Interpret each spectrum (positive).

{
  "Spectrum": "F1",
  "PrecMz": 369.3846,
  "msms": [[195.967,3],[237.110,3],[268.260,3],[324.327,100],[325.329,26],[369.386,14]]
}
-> [M+H]+ of C23H48N2O; a weak lead is Stearamidopropyl dimethylamine, CCCCCCCCCCCCCCCCCC(=O)NCCCN(C)C or something close to it. Class: Fatty Acyls. Confidence 0.53. Retention time: 711 s.
Peak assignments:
- 324.327 = C21H42NO+ (loss of C2H7N)
- 369.386 = C23H49N2O+ precursor
Ranked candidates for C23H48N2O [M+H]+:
- 0.48 Stearamidopropyl dimethylamine, CCCCCCCCCCCCCCCCCC(=O)NCCCN(C)C
- 0.52 not listed

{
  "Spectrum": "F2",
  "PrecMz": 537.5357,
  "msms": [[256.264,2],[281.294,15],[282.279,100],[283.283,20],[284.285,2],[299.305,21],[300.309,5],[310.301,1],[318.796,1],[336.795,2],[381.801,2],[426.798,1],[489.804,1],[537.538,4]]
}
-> [M+H]+ of C34H68N2O2; a weak lead is N-[2-(hexadecanoylamino)ethyl]hexadecanamide, CCCCCCCCCCCCCCCC(=O)NCCNC(=O)CCCCCCCCCCCCCCC or something close to it. Confidence 0.65. Retention time: 718 s.
Peak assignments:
- 281.294 = C18H37N2+
- 282.279 = C18H36NO+
- 299.305 = C18H39N2O+
- 537.538 = C34H69N2O2+ precursor
Ranked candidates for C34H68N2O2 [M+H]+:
- 0.65 N-[2-(hexadecanoylamino)ethyl]hexadecanamide, CCCCCCCCCCCCCCCC(=O)NCCNC(=O)CCCCCCCCCCCCCCC
- 0.35 not listed

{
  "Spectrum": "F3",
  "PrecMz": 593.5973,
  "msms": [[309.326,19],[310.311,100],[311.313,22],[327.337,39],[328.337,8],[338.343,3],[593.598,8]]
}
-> [M+H]+ of C38H76N2O2; probably CCCCCCCCCCCCCCCCCC(=O)NCCNC(=O)CCCCCCCCCCCCCCCCC or a near isomer. Confidence 0.75. Retention time: 718 s.
Peak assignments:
- 309.326 = C20H41N2+
- 310.311 = C20H40NO+
- 327.337 = C20H43N2O+
- 593.598 = C38H77N2O2+ precursor
Ranked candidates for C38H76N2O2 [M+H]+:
- 0.75 CCCCCCCCCCCCCCCCCC(=O)NCCNC(=O)CCCCCCCCCCCCCCCCC
- 0.25 not listed

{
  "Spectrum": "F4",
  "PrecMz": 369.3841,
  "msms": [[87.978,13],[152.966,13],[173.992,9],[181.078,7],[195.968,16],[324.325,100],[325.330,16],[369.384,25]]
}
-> [M+H]+ of C23H48N2O; a weak lead is Stearamidopropyl dimethylamine, CCCCCCCCCCCCCCCCCC(=O)NCCCN(C)C or something close to it. Confidence 0.60. Retention time: 750 s.
Peak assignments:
- 324.325 = C21H42NO+ (loss of C2H7N)
- 369.384 = C23H49N2O+ precursor
Ranked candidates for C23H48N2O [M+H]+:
- 0.60 Stearamidopropyl dimethylamine, CCCCCCCCCCCCCCCCCC(=O)NCCCN(C)C
- 0.09 N-[3-(dimethylamino)propyl]-16-methylheptadecanamide, CC(C)CCCCCCCCCCCCCCC(=O)NCCCN(C)C
- 0.31 not listed

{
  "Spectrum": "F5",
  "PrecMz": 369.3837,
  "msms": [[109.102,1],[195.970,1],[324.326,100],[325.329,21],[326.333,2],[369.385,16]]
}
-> [M+H]+ of C23H48N2O; a weak lead is Stearamidopropyl dimethylamine, CCCCCCCCCCCCCCCCCC(=O)NCCCN(C)C or something close to it. Confidence 0.53. Retention time: 778 s.
Peak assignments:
- 324.326 = C21H42NO+ (loss of C2H7N)
- 369.385 = C23H49N2O+ precursor
Ranked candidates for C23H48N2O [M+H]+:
- 0.48 Stearamidopropyl dimethylamine, CCCCCCCCCCCCCCCCCC(=O)NCCCN(C)C
- 0.52 not listed

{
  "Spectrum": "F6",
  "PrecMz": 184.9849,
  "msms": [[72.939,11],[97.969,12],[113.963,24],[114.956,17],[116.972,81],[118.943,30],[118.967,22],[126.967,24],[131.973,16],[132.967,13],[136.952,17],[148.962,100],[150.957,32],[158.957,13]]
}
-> Reads as inorganic or metal-containing ion. Confidence 0.80. Retention time: 796 s.

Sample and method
Source given for the study: food metagenome
Acquired on: maXis
Food category: food_source_plant
Material: Pomelo_peel
Extract: ethanol-water (19:1)
Setting: solid material, frozen
Method: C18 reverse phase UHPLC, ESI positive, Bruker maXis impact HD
Project: GFOP - Food - Beverage - Data set 1
Tags: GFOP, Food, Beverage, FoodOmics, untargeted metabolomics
